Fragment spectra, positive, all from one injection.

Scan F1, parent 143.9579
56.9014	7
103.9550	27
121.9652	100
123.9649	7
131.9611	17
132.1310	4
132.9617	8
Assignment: Reads as inorganic or metal-containing ion. Retention time: 15.5 min.

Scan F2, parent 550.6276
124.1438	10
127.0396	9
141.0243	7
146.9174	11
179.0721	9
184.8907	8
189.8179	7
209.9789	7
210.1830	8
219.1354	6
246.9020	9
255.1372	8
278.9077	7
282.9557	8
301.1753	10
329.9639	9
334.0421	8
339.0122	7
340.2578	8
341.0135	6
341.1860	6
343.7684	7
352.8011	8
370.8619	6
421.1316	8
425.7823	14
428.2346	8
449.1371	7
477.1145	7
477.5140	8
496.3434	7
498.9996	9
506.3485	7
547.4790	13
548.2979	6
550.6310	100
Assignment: Best ion formula, uncertain: C38H80N+. Retention time: 12.8 min.

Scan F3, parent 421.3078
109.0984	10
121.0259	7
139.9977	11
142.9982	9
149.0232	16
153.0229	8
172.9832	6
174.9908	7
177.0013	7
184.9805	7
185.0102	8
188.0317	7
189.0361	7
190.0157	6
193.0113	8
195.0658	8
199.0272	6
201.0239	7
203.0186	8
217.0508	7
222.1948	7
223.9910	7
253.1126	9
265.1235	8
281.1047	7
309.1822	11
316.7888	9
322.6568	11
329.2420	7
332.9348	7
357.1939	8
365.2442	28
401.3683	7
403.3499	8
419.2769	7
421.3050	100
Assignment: Losses from the precursor: C4H8 to 365.2442. Small ions: 142.9982 C5H3O5+. No confident formula. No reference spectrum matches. Retention time: 13.3 min.

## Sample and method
Sample origin: Homo sapiens
Acquired on: maXis
This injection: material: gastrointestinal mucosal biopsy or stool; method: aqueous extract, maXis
Study: Human dataset
Repository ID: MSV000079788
